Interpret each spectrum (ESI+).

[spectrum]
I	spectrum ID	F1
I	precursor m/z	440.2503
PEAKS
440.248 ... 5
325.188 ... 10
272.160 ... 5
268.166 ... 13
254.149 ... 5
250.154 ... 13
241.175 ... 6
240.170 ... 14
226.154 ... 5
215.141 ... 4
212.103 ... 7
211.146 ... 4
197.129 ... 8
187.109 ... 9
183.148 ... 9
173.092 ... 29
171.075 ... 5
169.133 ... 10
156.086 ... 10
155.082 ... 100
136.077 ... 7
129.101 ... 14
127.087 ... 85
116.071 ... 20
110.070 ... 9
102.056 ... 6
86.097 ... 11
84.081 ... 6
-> Tentatively CC(C)CC(NC(=O)C1CCCN1C(=O)CN)C(=O)NCC(=O)N1CCCC1C(=O)O or a related isomer (C20H33N5O6, [M+H]+). Likely class: Polypeptides. Confidence 0.51. It comes off at 143 s.
Structure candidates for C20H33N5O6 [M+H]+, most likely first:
39% CC(C)CC(NC(=O)C1CCCN1C(=O)CN)C(=O)NCC(=O)N1CCCC1C(=O)O
15% CCC(C)C(NC(=O)C1CCCN1C(=O)CN)C(=O)NCC(=O)N1CCCC1C(=O)O
46% none of these
Peak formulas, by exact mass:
84.081: C5H10N+
86.097: C5H12N+
102.056: C4H8NO2+
116.071: C5H10NO2+
127.087: C6H11N2O+
129.101: C6H13N2O+
155.082: C7H11N2O2+
169.133: C9H17N2O+
173.092: C7H13N2O3+
197.129: C10H17N2O2+
212.103: C9H14N3O3+
226.154: C11H20N3O2+
240.170: C12H22N3O2+
250.154: C13H20N3O2+ (C7H14N2O4 lost)
254.149: C12H20N3O3+ (C8H14N2O3 lost)
268.166: C13H22N3O3+ (C7H12N2O3 lost)
272.160: C12H22N3O4+ (C8H12N2O2 lost)
325.188: C15H25N4O4+ (C5H9NO2 lost)
440.248: precursor

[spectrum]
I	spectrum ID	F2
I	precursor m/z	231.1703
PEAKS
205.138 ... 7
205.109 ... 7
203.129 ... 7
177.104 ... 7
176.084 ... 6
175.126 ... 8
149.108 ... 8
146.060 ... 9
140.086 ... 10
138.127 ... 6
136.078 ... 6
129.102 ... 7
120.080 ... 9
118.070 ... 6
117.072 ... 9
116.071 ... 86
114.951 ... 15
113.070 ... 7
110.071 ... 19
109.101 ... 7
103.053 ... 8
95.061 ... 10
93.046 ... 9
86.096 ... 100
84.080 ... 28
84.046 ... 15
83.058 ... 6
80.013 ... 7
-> Ion C11H23N2O3+, likely [M+H]+ of C11H22N2O3; structure open. Likely class: Carboxylic acids and derivatives. Confidence 0.78. It comes off at 132 s.
Peak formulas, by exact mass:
80.013: C4H2NO+ (C7H21NO2 lost)
84.080: C5H10N+ (C6H13NO3 lost)
86.096: C5H12N+ (C6H11NO3 lost)
95.061: C5H7N2+ (C6H16O3 lost)
103.053: C8H7+ (C3H16N2O3 lost)
109.101: C8H13+ (C3H10N2O3 lost)
113.070: C5H9N2O+ (C6H14O2 lost)
116.071: C5H10NO2+ (C6H13NO lost)
120.080: C8H10N+ (C3H13NO3 lost)
129.102: C6H13N2O+ (C5H10O2 lost)
138.127: C9H16N+ (C2H7NO3 lost)
149.108: C9H13N2+ (C2H10O3 lost)

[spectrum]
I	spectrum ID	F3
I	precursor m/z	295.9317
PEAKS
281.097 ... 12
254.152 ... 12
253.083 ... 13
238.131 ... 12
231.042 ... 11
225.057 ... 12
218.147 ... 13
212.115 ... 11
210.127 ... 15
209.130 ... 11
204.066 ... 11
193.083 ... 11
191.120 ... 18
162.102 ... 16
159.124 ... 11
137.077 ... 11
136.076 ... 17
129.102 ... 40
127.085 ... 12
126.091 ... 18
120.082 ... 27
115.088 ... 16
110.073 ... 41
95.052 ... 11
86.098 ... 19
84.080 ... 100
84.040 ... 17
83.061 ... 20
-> Low-mass fragments fit 84.080 C5H10N+, 83.061 C4H7N2+. Often a marker: 84.080 (lysine or pipecolate immonium); isomers are possible. It comes off at 131 s.

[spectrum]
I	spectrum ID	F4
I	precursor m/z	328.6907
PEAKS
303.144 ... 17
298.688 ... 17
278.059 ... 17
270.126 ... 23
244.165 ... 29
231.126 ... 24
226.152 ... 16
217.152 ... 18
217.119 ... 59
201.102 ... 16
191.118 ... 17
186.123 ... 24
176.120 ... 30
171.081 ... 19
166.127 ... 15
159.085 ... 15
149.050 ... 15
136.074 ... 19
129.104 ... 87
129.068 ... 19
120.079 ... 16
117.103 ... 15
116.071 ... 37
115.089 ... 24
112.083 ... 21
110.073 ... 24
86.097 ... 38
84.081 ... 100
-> Low-mass fragments fit 117.103 C5H13N2O+, 116.071 C5H10NO2+, 86.097 C5H12N+, 84.081 C5H10N+. Often a marker: 86.097 (leucine or isoleucine immonium), 84.081 (lysine or pipecolate immonium); isomers are possible. It comes off at 132 s.

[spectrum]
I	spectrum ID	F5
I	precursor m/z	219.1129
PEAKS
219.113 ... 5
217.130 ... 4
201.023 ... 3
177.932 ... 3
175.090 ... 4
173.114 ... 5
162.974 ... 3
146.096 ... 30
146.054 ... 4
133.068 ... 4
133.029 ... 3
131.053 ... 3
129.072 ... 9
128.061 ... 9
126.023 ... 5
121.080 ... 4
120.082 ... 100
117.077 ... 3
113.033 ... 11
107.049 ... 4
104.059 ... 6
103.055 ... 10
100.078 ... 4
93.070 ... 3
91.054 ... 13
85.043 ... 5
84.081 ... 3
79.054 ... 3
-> Ion formula C12H15N2O2+; adduct and structure open. This scan alone may not settle the call. It comes off at 152 s.

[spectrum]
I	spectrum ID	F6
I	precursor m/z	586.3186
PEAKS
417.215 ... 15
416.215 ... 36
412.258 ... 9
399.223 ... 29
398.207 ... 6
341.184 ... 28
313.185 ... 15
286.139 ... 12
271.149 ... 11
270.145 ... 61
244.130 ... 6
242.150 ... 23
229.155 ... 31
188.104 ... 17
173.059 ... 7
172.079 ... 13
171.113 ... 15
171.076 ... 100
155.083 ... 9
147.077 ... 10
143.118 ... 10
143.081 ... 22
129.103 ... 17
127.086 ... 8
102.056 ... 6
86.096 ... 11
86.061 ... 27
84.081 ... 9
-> Ion C25H44N7O9+, likely [M+H]+ of C25H43N7O9; structure open. Confidence 0.80. It comes off at 144 s.
Peak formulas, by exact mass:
84.081: C5H10N+
86.061: C4H8NO+
86.096: C5H12N+
127.086: C6H11N2O+
129.103: C6H13N2O+
143.081: C6H11N2O2+
143.118: C7H15N2O+
171.076: C7H11N2O3+
171.113: C8H15N2O2+
173.059: C11H9O2+
229.155: C11H21N2O3+
242.150: C11H20N3O3+
341.184: C17H27NO6+•
398.207: C22H28N3O4+ (C3H16N4O5 lost)
399.223: C18H31N4O6+ (C7H13N3O3 lost)

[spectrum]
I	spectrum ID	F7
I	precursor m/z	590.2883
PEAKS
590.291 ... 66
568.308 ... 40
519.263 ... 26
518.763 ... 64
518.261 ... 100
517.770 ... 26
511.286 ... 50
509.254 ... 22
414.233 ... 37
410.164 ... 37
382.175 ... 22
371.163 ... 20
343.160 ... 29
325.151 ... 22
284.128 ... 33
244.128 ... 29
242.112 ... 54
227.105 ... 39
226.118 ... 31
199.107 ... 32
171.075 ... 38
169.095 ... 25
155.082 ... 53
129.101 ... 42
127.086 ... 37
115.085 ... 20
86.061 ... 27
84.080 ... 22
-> Low-mass fragments fit 86.061 C4H8NO+, 84.080 C5H10N+. Often a marker: 84.080 (lysine or pipecolate immonium); isomers are possible. It comes off at 135 s.

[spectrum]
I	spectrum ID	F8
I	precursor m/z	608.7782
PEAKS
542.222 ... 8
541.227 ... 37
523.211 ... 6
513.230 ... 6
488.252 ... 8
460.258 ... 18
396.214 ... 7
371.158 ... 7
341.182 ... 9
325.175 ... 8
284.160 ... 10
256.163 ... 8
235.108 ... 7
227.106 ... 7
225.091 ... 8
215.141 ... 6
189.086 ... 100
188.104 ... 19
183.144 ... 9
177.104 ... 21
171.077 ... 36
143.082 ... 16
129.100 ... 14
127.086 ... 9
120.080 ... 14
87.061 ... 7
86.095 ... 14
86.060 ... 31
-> Low-mass fragments fit 120.080 C8H10N+, 86.060 C4H8NO+. It comes off at 150 s.

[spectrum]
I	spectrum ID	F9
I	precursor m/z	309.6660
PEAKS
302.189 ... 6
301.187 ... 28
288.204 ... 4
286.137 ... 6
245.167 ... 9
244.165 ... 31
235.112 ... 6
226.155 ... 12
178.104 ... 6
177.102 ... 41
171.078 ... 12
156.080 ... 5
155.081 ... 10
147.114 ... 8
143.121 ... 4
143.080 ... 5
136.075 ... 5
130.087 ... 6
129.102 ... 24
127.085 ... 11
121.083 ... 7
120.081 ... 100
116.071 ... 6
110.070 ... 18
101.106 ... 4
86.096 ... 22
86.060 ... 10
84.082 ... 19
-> Low-mass fragments fit 86.096 C5H12N+, 86.060 C4H8NO+, 84.082 C5H10N+. Often a marker: 86.096 (leucine or isoleucine immonium), 84.082 (lysine or pipecolate immonium); isomers are possible. It comes off at 137 s.

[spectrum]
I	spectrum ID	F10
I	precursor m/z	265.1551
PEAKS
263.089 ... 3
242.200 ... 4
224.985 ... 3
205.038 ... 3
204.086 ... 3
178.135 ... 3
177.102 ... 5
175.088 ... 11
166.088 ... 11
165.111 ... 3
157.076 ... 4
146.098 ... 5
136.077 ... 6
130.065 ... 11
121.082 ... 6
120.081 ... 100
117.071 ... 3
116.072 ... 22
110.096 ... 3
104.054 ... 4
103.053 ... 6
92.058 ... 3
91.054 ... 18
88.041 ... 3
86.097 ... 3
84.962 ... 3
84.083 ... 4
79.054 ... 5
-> Ion C14H21N2O3+, likely [M+H]+ of C14H20N2O3; structure open. Likely class: Carboxylic acids and derivatives. Confidence 0.86. It comes off at 145 s.
Peak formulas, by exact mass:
79.054: C6H7+ (C8H14N2O3 lost)
91.054: C7H7+ (C7H14N2O3 lost)
103.053: C8H7+ (C6H14N2O3 lost)
120.081: C8H10N+ (C6H11NO3 lost)
130.065: C9H8N+ (C5H13NO3 lost)
177.102: C10H13N2O+ (C4H8O2 lost)

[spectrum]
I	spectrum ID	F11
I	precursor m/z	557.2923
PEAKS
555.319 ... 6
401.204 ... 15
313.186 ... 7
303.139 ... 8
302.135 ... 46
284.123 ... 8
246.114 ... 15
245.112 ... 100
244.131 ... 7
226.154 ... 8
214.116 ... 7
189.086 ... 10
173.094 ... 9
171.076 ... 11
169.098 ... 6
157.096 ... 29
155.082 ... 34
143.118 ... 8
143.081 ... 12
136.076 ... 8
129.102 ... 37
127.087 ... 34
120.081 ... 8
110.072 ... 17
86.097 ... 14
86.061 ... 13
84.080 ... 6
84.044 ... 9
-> Ion C24H41N6O9+, likely [M+H]+ of C24H40N6O9; structure open. Confidence 0.79. It comes off at 141 s.
Structure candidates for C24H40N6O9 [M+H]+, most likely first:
15% CC(C)C(NC(=O)CN)C(=O)NC(C(=O)NCC(=O)N1CCCC1C(=O)NC(CCC(=O)O)C(=O)O)C(C)C (in silico)
85% none of these
Peak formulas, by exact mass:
84.044: C4H6NO+
84.080: C5H10N+
86.061: C4H8NO+
86.097: C5H12N+
110.072: C5H8N3+
120.081: C8H10N+
127.087: C6H11N2O+
129.102: C6H13N2O+
136.076: C8H10NO+
143.081: C6H11N2O2+
143.118: C7H15N2O+
155.082: C7H11N2O2+
157.096: C7H13N2O2+
171.076: C7H11N2O3+
189.086: C7H13N2O4+
226.154: C11H20N3O2+
245.112: C10H17N2O5+
284.123: C12H18N3O5+
302.135: C12H20N3O6+

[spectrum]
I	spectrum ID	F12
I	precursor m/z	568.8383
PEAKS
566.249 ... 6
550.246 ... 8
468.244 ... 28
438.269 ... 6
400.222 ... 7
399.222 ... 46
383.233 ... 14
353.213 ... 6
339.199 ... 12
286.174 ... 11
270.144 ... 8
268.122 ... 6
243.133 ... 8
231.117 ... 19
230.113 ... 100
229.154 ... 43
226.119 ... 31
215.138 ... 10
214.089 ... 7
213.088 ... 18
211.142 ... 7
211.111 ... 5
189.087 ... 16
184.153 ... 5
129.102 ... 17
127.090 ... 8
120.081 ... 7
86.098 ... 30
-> Low-mass fragments fit 129.102 C6H13N2O+, 120.081 C8H10N+. It comes off at 152 s.

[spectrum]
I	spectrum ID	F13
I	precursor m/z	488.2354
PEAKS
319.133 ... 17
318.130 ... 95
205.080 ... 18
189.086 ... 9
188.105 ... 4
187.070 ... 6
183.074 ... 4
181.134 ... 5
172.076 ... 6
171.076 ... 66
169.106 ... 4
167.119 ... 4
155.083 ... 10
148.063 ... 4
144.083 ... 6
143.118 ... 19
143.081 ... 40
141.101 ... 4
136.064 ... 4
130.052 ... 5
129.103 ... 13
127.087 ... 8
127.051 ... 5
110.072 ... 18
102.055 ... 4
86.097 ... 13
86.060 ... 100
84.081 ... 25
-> Tentatively CC(C)CC(NC(=O)CN)C(=O)N1CC(O)CC1C(=O)NCC(=O)NC(CCC(=O)O)C(=O)O or a related isomer (C20H33N5O9, [M+H]+). Confidence 0.51. It comes off at 133 s.
Structure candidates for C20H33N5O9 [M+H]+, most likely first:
41% CC(C)CC(NC(=O)CN)C(=O)N1CC(O)CC1C(=O)NCC(=O)NC(CCC(=O)O)C(=O)O
4% CCC(C)C(NC(=O)CN)C(=O)N1CC(O)CC1C(=O)NCC(=O)NC(CCC(=O)O)C(=O)O (in silico)
55% none of these
Peak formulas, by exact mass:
84.081: C5H10N+
86.060: C4H8NO+
86.097: C5H12N+
102.055: C4H8NO2+
110.072: C5H8N3+
127.087: C6H11N2O+
129.103: C6H13N2O+
143.081: C6H11N2O2+
143.118: C7H15N2O+
148.063: C6H6N5+
171.076: C7H11N2O3+
172.076: C11H10NO+
181.134: C10H17N2O+
187.070: C7H11N2O4+
189.086: C7H13N2O4+
318.130: C12H20N3O7+ (C8H14N2O2 lost)

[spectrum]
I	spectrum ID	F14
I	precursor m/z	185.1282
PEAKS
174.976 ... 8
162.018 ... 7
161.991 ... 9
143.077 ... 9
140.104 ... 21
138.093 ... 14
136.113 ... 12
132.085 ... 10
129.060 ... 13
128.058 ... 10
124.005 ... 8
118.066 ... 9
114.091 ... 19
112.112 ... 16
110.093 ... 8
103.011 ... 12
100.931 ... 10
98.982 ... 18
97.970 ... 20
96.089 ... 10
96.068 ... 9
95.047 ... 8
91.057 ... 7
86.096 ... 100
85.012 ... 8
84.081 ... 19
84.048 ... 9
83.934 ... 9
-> Tentative composition C9H17N2O2+. Confidence 0.87. It comes off at 148 s.
Peak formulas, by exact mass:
84.081: C5H10N+ (C4H7NO2 lost)
86.096: C5H12N+ (C4H5NO2 lost)
112.112: C7H14N+ (C2H3NO2 lost)
114.091: C6H12NO+ (C3H5NO lost)

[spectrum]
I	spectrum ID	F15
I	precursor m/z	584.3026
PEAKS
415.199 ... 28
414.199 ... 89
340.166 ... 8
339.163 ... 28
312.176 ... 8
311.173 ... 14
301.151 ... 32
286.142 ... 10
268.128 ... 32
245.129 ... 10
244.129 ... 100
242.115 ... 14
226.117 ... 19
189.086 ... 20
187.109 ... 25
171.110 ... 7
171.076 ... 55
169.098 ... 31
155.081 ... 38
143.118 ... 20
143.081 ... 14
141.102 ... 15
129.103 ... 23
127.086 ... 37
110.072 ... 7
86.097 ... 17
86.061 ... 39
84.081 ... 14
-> Tentative composition C25H42N7O9+. Confidence 0.64. It comes off at 139 s.
Peak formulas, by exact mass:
84.081: C5H10N+
86.061: C4H8NO+
86.097: C5H12N+
110.072: C5H8N3+
127.086: C6H11N2O+
141.102: C7H13N2O+
143.081: C6H11N2O2+
143.118: C7H15N2O+
155.081: C7H11N2O2+
169.098: C8H13N2O2+
171.076: C7H11N2O3+
189.086: C7H13N2O4+
226.117: C10H16N3O3+
242.115: C11H12N7+
244.129: C10H18N3O4+
245.129: C14H17N2O2+
301.151: C12H21N4O5+
414.199: C17H28N5O7+ (C8H14N2O2 lost)

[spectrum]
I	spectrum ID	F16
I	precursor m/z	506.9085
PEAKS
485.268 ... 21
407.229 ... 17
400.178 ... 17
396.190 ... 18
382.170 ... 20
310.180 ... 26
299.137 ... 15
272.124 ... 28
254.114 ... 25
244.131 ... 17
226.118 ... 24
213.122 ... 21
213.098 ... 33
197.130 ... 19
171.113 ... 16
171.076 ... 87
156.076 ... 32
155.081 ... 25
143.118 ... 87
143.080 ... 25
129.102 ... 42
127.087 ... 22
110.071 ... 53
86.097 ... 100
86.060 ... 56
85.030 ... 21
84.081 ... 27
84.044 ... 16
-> Low-mass fragments fit 171.076 C7H11N2O3+, 156.076 C6H10N3O2+, 129.102 C6H13N2O+, 110.071 C5H8N3+, 86.097 C5H12N+, 86.060 C4H8NO+, 84.081 C5H10N+, 84.044 C4H6NO+. Often a marker: 110.071 (histidine immonium), 86.097 (leucine or isoleucine immonium), 84.081 (lysine or pipecolate immonium); isomers are possible. It comes off at 139 s.

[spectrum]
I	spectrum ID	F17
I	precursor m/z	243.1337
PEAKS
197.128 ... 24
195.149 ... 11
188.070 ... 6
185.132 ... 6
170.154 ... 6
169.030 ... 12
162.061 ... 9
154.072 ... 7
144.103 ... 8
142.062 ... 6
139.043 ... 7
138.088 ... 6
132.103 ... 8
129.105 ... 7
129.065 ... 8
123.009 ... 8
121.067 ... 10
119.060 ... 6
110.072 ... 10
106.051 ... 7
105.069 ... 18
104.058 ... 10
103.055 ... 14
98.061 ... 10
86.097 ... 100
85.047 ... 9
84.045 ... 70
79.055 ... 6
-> Tentative composition C11H19N2O4+. Likely class: Carboxylic acids and derivatives. Confidence 0.83. It comes off at 150 s.
Peak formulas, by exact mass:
84.045: C4H6NO+ (C7H13NO3 lost)
86.097: C5H12N+ (C6H7NO4 lost)
103.055: C8H7+ (C3H12N2O4 lost)
105.069: C8H9+ (C3H10N2O4 lost)
119.060: C7H7N2+ (C4H12O4 lost)
129.065: C5H9N2O2+ (C6H10O2 lost)
197.128: C10H17N2O2+ (CH2O2 lost)

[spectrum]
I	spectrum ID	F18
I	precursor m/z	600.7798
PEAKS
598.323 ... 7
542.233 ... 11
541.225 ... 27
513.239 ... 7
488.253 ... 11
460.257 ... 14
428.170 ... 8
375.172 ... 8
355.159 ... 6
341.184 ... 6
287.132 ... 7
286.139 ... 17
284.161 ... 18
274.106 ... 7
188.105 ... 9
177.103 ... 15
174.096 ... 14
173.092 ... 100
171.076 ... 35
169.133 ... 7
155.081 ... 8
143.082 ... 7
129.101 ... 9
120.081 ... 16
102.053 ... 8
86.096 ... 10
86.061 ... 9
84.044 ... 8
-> Low-mass fragments fit 171.076 C7H11N2O3+, 120.081 C8H10N+, 86.096 C5H12N+, 84.044 C4H6NO+. Often a marker: 120.081 (phenylalanine immonium); isomers are possible. It comes off at 153 s.

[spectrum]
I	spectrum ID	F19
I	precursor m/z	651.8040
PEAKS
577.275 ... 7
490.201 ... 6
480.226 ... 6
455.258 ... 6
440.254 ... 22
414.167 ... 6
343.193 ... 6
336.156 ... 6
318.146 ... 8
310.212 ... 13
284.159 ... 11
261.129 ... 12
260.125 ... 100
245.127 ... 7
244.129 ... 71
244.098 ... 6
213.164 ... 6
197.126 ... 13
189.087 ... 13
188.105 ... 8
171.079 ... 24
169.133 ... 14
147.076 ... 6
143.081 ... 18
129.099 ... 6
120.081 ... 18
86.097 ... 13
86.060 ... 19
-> Low-mass fragments fit 147.076 C5H11N2O3+, 143.081 C6H11N2O2+, 120.081 C8H10N+, 86.097 C5H12N+, 86.060 C4H8NO+. Often a marker: 120.081 (phenylalanine immonium); isomers are possible. It comes off at 151 s.

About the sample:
Mass spectrometer: maXis
Preparation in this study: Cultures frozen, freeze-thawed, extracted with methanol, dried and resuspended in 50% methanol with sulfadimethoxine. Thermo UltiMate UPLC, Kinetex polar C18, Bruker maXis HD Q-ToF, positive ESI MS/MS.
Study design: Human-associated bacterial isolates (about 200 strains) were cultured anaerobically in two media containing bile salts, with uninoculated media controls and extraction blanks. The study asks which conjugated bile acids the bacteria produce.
Extract: methanol
Medium: fecal culture medium with bile salts
Strain: Propionibacterium acnes HL063PA1
Method: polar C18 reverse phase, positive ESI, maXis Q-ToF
Run type: medium control
Time: 72 h anaerobic incubation
Dataset: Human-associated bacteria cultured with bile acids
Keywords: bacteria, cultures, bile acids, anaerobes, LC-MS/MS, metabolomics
